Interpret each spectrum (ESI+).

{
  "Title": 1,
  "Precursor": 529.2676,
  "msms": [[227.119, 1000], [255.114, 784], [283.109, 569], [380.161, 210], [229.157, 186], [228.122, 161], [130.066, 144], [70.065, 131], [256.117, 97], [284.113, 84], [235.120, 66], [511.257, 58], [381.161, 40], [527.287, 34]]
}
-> Tentative composition C27H37N4O7+. This ion alone may not settle the call. It comes off at 7.2 min.
Assigned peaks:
  511.257 C27H35N4O6+ (loss of H2O)
  380.161 C21H22N3O4+ (loss of C6H15NO3)
  283.109 C16H15N2O3+
  255.114 C15H15N2O2+
  229.157 C11H21N2O3+
  227.119 C14H15N2O+
  130.066 C9H8N+
  70.065 C4H8N+

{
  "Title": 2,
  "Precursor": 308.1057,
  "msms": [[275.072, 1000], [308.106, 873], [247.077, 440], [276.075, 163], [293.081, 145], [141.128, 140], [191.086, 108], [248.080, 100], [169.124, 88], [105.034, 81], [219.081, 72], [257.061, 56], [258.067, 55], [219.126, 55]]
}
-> Ranked ion formulas (unconfirmed): C15H19NO4P+ (82% of fragment height); C16H19ClNO3+ (82% of fragment height). It comes off at 9.8 min.

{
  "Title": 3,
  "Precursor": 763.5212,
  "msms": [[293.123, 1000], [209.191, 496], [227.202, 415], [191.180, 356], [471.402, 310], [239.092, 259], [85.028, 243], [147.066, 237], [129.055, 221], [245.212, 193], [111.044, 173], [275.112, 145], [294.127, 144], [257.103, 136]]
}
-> Tentatively CCCCCCCCCCCC(CC(=O)O)OC(=O)CC(CCCCCCCCCCC)OC1OC(C)C(O)C(O)C1OC1OC(C)C(O)C(O)C1O or a related isomer (C40H74O13, [M+H]+). Class: Fatty Acyls. It comes off at 18.0 min.
Assigned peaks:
  293.123 C12H21O8+
  275.112 C12H19O7+
  257.103 C12H17O6+
  245.212 C14H29O3+
  239.092 C12H15O5+
  227.202 C14H27O2+
  209.191 C14H25O+
  191.180 C14H23+
  147.066 C6H11O4+
  129.055 C6H9O3+
  111.044 C6H7O2+
  85.028 C4H5O2+
Ranked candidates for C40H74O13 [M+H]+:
  CCCCCCCCCCCC(CC(=O)O)OC(=O)CC(CCCCCCCCCCC)OC1OC(C)C(O)C(O)C1OC1OC(C)C(O)C(O)C1O 0.55
  none of these 0.45

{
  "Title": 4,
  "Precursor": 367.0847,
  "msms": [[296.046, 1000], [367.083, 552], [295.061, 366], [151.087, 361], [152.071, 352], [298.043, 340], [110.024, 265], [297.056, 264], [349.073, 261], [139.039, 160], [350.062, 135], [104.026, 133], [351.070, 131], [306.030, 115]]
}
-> Ion C14H21Cl2N2O5+, likely [M+H]+ of C14H20Cl2N2O5; structure open. A better scan would help confirm this. It comes off at 2.0 min.
Assigned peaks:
  367.083 C14H21Cl2N2O5+ precursor
  349.073 C14H19Cl2N2O4+ (loss of H2O)
  306.030 C12H14Cl2NO4+ (loss of C2H7NO)
  296.046 C11H16Cl2NO4+ (loss of C3H5NO)
  295.061 C11H17Cl2N2O3+ (loss of C3H4O2)
  152.071 C8H10NO2+
  151.087 C8H11N2O+
  139.039 C7H7O3+
  110.024 C5H4NO2+
  104.026 C4H7ClN+
Ranked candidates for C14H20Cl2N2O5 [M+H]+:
  CC(N)C(=O)NC1C2CC(O)CC(O)=C2C(=O)OC1(C)C(Cl)Cl 0.30
  CC(N)C(=O)NC1C2C(=C(O)CCC2O)C(=O)OC1(C)C(Cl)Cl 0.14
  none of these 0.56

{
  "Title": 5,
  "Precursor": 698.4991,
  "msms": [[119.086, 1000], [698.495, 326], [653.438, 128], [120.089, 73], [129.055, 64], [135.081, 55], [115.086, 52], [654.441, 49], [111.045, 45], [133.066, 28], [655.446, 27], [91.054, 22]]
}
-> Mass differences fit C2H7N to 653.438. Fragments with one fitting formula: 119.086 C9H11+, 115.086 C5H11N2O+. It comes off at 19.4 min.

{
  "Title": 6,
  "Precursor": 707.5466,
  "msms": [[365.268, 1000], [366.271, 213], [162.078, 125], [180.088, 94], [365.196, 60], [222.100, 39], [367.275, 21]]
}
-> Tentative composition C40H76NaO8+. It comes off at 14.4 min.

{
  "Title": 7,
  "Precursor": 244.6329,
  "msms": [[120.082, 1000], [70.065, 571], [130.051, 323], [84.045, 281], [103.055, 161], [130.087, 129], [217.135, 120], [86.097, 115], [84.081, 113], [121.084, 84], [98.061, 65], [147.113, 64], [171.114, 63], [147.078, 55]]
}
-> Unassigned. It comes off at 1.2 min.

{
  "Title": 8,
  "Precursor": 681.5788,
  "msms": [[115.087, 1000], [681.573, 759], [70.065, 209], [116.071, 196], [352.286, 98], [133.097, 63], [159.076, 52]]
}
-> Fragments with one fitting formula: 133.097 C5H13N2O2+, 116.071 C5H10NO2+, 115.087 C5H11N2O+, 70.065 C4H8N+. It comes off at 19.7 min.

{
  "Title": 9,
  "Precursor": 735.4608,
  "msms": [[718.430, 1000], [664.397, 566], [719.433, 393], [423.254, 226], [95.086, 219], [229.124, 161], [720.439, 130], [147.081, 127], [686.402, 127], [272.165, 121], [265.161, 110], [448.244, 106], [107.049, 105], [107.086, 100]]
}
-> Mass differences fit NH3 to 718.430. Fragments with one fitting formula: 107.086 C8H11+, 95.086 C7H11+. Ranked ion formulas (unconfirmed): C43H63N2O8+ (96% of fragment height). It comes off at 9.7 min.

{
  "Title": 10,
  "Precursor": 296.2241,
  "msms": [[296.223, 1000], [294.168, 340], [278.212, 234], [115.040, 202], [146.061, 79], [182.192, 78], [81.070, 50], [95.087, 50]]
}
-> Ion formula C17H30NO3+; adduct and structure open. It comes off at 7.7 min.
Assigned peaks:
  296.223 C17H30NO3+ precursor
  278.212 C17H28NO2+ (loss of H2O)
  182.192 C12H24N+ (loss of C5H6O3)
  146.061 C9H8NO+ (loss of C8H22O2)
  115.040 C5H7O3+ (loss of C12H23N)
  81.070 C6H9+

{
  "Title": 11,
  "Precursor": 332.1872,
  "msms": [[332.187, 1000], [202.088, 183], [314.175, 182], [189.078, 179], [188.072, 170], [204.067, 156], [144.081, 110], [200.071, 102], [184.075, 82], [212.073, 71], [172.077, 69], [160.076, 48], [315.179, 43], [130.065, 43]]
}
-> Mass differences fit H2O to 314.175. Fragments with one fitting formula: 144.081 C10H10N+, 130.065 C9H8N+. It comes off at 8.4 min.

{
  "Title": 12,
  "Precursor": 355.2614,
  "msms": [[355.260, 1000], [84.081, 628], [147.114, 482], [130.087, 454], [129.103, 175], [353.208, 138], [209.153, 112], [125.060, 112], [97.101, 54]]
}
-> Ion C19H35N2O4+, likely [M+H]+ of C19H34N2O4; structure open. It comes off at 7.8 min.
Assigned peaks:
  355.260 C19H35N2O4+ precursor
  209.153 C13H21O2+ (loss of C6H14N2O2)
  147.114 C6H15N2O2+
  130.087 C6H12NO2+
  129.103 C6H13N2O+
  125.060 C7H9O2+
  97.101 C7H13+
  84.081 C5H10N+

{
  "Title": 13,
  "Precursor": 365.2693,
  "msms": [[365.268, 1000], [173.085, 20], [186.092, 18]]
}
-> Ion formula C20H38NaO4+; adduct and structure open. This ion alone may not settle the call. It comes off at 14.4 min.

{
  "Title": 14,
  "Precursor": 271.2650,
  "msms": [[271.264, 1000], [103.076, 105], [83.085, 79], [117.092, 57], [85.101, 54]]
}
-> Tentatively Ethyl pentadecanoate, CCCCCCCCCCCCCCC(=O)OCC or a related isomer (C17H34O2, [M+H]+). Class: Fatty Acyls. It comes off at 18.1 min.
Assigned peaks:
  271.264 C17H35O2+ precursor
  117.092 C6H13O2+ (loss of C11H22)
  103.076 C5H11O2+ (loss of C12H24)
  85.101 C6H13+ (loss of C11H22O2)
  83.085 C6H11+ (loss of C11H24O2)
Ranked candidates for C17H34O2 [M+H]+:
  Ethyl pentadecanoate, CCCCCCCCCCCCCCC(=O)OCC 0.41
  Methyl hexadecanoate, CCCCCCCCCCCCCCCC(=O)OC 0.27
  none of these 0.32

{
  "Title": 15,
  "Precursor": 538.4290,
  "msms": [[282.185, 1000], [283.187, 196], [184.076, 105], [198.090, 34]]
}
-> Tentative composition C35H56NO3+. It comes off at 19.5 min.
Assigned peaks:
  282.185 C19H24NO+
  184.076 C12H10NO+

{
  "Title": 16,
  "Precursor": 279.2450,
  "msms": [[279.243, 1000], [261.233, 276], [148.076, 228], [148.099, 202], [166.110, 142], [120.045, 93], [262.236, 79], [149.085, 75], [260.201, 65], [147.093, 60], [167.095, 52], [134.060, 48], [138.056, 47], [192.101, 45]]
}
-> Ion C17H31N2O+, likely [M+H]+ of C17H30N2O; structure open. It comes off at 8.5 min.
Assigned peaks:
  279.243 C17H31N2O+ precursor
  261.233 C17H29N2+ (loss of H2O)
  166.110 C9H14N2O+•
  149.085 C9H11NO+•
  148.076 C9H10NO+ (loss of C8H21N)
  147.093 C9H11N2+ (loss of C8H20O)
  134.060 C8H8NO+ (loss of C9H23N)
  120.045 C7H6NO+ (loss of C10H25N)

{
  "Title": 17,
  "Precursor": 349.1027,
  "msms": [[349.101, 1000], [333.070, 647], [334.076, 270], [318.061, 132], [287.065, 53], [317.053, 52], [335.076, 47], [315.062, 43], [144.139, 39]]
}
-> Mass differences fit CH5N to 318.061. Ranked ion formulas (unconfirmed): C20H17N2O2S+ (85% of fragment height); C14H18N2NaO7+ (92% of fragment height); C9H22N2O10P+ (92% of fragment height). It comes off at 7.7 min.

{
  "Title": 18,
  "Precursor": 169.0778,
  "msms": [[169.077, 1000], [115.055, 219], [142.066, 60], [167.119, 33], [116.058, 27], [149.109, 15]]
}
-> Tentatively Norharman, c1ccc2c(c1)[nH]c1cnccc12 or a related isomer (C11H8N2, [M+H]+). It comes off at 2.8 min.
Assigned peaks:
  169.077 C11H9N2+ precursor
  142.066 C10H8N+ (loss of HCN)
  115.055 C9H7+ (loss of C2H2N2)
Ranked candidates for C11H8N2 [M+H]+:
  Norharman, c1ccc2c(c1)[nH]c1cnccc12 0.27
  5-Carboline, c1ccc2c(c1)[nH]c1ccncc12 0.04
  none of these 0.69

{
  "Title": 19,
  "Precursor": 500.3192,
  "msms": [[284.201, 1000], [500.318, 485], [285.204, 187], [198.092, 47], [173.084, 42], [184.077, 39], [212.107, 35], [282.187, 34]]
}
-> Ranked ion formulas (unconfirmed): C25H46N3O5S+ (100% of fragment height). It comes off at 19.2 min.

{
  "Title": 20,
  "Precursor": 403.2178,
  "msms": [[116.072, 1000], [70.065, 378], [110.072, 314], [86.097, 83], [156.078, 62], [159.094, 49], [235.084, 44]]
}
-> Fragments with one fitting formula: 116.072 C5H10NO2+, 86.097 C5H12N+, 70.065 C4H8N+. It comes off at 5.0 min.

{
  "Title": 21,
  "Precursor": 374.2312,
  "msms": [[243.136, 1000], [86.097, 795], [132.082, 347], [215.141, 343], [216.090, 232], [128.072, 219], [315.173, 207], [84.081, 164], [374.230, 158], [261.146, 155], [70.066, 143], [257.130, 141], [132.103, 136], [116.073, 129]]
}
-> Tentative composition C17H32N3O6+. It comes off at 4.3 min.
Assigned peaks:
  374.230 C17H32N3O6+ precursor
  261.146 C11H21N2O5+ (loss of C6H11NO)
  257.130 C15H17N2O2+ (loss of C2H15NO4)
  243.136 C11H19N2O4+ (loss of C6H13NO2)
  215.141 C10H19N2O3+ (loss of C7H13NO3)
  132.103 C6H14NO2+
  132.082 C9H10N+
  128.072 C6H10NO2+
  86.097 C5H12N+
  84.081 C5H10N+
  70.066 C4H8N+
Ranked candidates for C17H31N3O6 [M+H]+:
  Leu-Glu-Ile, CCC(C)C(NC(=O)C(CCC(=O)O)NC(=O)C(N)CC(C)C)C(=O)O 0.14
  Ile-Glu-Ile, CCC(C)C(N)C(=O)NC(CCC(=O)O)C(=O)NC(C(=O)O)C(C)CC 0.11
  Ile-Glu-Leu, CCC(C)C(N)C(=O)NC(CCC(=O)O)C(=O)NC(CC(C)C)C(=O)O 0.11
  Leu-Glu-Leu, CC(C)CC(N)C(=O)NC(CCC(=O)O)C(=O)NC(CC(C)C)C(=O)O 0.07
  Glu-Leu-Ile, CCC(C)C(NC(=O)C(CC(C)C)NC(=O)C(N)CCC(=O)O)C(=O)O 0.05
  none of these 0.52

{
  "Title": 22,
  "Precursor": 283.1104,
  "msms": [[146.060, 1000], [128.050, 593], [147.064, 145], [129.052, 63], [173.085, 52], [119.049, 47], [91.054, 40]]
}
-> Ion C16H15N2O3+, likely [M+H]+ of C16H14N2O3; structure open. It comes off at 7.5 min.
Assigned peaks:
  146.060 C9H8NO+ (loss of C7H7NO2)
  128.050 C9H6N+ (loss of C7H9NO3)
  119.049 C8H7O+ (loss of C8H8N2O2)

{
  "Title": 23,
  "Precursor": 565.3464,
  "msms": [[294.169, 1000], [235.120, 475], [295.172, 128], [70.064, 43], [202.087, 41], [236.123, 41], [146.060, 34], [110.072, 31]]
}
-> Tentatively 3-hydroxy-C10-homoserine lactone, CCCCCCCC(O)CC(=O)NC1CCOC1=O or a related isomer (C14H25NO4, [2M+Na]+). This ion alone may not settle the call. It comes off at 7.8 min.
Assigned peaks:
  294.169 C14H25NNaO4+
  202.087 C12H12NO2+
  70.064 C4H8N+

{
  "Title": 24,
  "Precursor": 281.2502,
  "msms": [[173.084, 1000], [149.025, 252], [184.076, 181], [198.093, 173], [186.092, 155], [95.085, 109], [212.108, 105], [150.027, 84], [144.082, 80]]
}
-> Tentative composition C18H33O2+. The call may need more than this one scan. Some main peaks are unassigned, so the spectrum may be mixed. It comes off at 13.3 min.

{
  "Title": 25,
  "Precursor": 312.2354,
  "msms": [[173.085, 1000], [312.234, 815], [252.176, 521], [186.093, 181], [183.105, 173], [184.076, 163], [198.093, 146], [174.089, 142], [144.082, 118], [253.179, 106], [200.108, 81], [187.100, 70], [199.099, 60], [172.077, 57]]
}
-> Tentatively CCCCCCCCC=CCc1[nH]c2ccccc2c(=O)c1C or a related isomer (C21H29NO, [M+H]+). Class: Quinolines and derivatives. It comes off at 13.7 min.
Assigned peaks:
  312.234 C21H30NO+ precursor
  252.176 C18H22N+ (loss of C3H8O)
  200.108 C13H14NO+ (loss of C8H16)
  198.093 C13H12NO+ (loss of C8H18)
  186.093 C12H12NO+ (loss of C9H18)
  184.076 C12H10NO+ (loss of C9H20)
  183.105 C13H13N+•
  173.085 C11H11NO+•
  172.077 C11H10NO+ (loss of C10H20)
  144.082 C10H10N+ (loss of C11H20O)
Ranked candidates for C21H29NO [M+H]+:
  CCCCCCCCC=CCc1[nH]c2ccccc2c(=O)c1C 0.54
  CCCCCCCC=CCCc1cc(=O)c2ccccc2n1C (in silico) 0.04
  none of these 0.42

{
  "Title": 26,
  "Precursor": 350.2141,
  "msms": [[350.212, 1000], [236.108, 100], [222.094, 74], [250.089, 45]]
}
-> Ion C23H28NO2+, likely [M+H]+ of C23H27NO2; structure open. It comes off at 13.4 min.
Assigned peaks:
  350.212 C23H28NO2+ precursor
  250.089 C16H12NO2+ (loss of C7H16)
  236.108 C16H14NO+ (loss of C7H14O)
  222.094 C15H12NO+ (loss of C8H16O)
Ranked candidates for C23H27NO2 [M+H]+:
  Cc1cc2c([nH]c3ccccc32)c2c1OC(C)(C)C1CCC(C)(O)CC21 0.12
  Murrayazolinine, Cc1cc2c([nH]c3ccccc32)c2c1OC1(C)CCC(C(C)(C)O)C2C1 0.05
  CC12CCC3c4ccc(O)c(-c5ccncc5)c4CCC3C1CCC2O 0.04
  none of these 0.79

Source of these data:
Source: Burkholderia thailandensis
Instrument: impact II
Preparation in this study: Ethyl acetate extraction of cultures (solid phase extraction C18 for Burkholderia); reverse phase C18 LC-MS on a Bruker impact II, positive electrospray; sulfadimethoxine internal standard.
Material: bacterial culture extract
Extract: ethyl acetate (100%)
